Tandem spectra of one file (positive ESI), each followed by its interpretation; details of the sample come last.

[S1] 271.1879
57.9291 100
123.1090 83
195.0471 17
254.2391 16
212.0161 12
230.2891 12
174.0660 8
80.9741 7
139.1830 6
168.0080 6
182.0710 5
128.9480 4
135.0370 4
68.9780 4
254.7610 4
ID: Ion formula C13H28NaO4+; adduct and structure open. This ion alone may not settle the call. Much of the strong signal is not assigned to this ion. Observed at 10.4 min.

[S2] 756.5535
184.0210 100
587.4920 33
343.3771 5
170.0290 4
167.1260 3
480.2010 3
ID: Tentative composition C42H79NO8P+. Observed at 10.4 min.

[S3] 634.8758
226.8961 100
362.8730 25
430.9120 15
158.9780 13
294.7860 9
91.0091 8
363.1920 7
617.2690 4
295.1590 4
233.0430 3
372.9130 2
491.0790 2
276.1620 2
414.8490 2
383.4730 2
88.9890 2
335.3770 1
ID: Reads as inorganic or metal-containing ion. Observed at 10.3 min.

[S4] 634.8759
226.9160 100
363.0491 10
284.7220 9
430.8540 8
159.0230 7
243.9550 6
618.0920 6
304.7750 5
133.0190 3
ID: Reads as inorganic or metal-containing ion. Observed at 10.1 min.

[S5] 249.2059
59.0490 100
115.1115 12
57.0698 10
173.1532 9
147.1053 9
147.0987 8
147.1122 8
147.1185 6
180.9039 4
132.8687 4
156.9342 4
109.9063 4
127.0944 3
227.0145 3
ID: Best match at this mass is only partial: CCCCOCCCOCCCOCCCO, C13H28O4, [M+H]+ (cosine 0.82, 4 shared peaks). Candidate ion formulas, none certain: C13H29O4+, score 0.46. By mass alone: 173.1532 C10H21O2+, 115.1115 C7H15O+, 59.0490 C3H7O+, 57.0698 C4H9+. Observed at 10.3 min.

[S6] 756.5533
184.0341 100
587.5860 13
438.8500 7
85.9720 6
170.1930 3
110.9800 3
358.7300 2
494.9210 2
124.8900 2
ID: Tentative composition C42H79NO8P+. A better scan would help confirm this. Observed at 10.3 min.

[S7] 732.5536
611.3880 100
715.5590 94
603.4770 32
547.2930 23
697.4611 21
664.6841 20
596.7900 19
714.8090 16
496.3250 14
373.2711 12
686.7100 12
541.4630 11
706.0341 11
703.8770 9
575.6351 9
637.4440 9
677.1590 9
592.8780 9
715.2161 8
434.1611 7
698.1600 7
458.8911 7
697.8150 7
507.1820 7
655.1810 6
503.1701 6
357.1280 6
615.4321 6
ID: Tentative composition C40H79NO8P+. A better scan would help confirm this. Much of the strong signal is not assigned to this ion. Observed at 10.6 min.

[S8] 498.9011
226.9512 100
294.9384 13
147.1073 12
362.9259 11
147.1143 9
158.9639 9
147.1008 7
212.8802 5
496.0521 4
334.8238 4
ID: Reads as inorganic or metal-containing ion. Observed at 10.1 min.

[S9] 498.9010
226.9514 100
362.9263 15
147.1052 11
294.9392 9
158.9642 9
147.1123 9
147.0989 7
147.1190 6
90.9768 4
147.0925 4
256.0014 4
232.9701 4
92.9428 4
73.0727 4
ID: Reads as inorganic or metal-containing ion. Observed at 10.4 min.

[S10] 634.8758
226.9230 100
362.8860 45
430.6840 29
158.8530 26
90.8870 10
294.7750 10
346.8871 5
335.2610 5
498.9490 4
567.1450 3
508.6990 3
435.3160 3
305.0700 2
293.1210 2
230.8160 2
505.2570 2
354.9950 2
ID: Reads as inorganic or metal-containing ion. Observed at 10.5 min.

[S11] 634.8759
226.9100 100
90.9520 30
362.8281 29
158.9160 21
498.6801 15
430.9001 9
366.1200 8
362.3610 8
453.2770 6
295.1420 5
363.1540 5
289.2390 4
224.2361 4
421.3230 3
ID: Reads as inorganic or metal-containing ion. Observed at 10.4 min.

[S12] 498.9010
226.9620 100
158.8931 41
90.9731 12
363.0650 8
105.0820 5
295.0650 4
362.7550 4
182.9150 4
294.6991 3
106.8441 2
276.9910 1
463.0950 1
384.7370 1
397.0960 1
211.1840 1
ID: Reads as inorganic or metal-containing ion. Observed at 10.4 min.

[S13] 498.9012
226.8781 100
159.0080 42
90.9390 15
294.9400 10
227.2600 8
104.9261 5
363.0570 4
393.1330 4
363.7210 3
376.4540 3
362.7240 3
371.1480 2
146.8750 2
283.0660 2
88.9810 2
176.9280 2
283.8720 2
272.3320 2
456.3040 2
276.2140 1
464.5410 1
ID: Reads as inorganic or metal-containing ion. A better scan would help confirm this. Observed at 10.3 min.

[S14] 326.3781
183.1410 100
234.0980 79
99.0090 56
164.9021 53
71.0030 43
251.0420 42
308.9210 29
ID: Tentative composition C22H48N+. Observed at 10.2 min.

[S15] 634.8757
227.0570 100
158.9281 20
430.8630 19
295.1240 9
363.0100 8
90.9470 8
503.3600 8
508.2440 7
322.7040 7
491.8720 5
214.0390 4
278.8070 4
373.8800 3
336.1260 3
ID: Reads as inorganic or metal-containing ion. A better scan would help confirm this. Observed at 10.2 min.

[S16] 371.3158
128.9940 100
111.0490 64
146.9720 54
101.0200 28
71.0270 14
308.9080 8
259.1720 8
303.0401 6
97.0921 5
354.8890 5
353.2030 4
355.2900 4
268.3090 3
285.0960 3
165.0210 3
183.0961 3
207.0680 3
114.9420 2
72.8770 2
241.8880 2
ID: Ion formula C22H43O4+; adduct and structure open. A better scan would help confirm this. Much of the strong signal is not assigned to this ion. Observed at 10.6 min.

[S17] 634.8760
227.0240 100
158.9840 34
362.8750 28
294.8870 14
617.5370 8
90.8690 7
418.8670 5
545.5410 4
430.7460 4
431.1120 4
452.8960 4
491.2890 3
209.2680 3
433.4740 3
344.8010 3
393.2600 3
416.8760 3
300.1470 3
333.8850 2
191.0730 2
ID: Reads as inorganic or metal-containing ion. Observed at 10.5 min.

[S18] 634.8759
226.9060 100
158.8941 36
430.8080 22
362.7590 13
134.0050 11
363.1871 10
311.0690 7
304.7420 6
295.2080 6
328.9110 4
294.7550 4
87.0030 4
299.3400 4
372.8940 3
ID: Reads as inorganic or metal-containing ion. Observed at 10.3 min.

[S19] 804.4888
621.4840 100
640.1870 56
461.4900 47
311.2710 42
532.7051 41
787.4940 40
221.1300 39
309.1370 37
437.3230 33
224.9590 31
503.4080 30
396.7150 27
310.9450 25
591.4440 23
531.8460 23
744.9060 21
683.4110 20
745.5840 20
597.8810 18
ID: Tentative composition C44H70NO12+. Observed at 10.3 min.

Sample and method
Sample origin: Komagataella phaffii
Mass spectrometer: Orbitrap ID-X
Method: reverse phase, positive mode, MSn (MS3) on Orbitrap ID-X
Material: yeast cells
Data set: Komagataella phaffii lipids RP IDX
MassIVE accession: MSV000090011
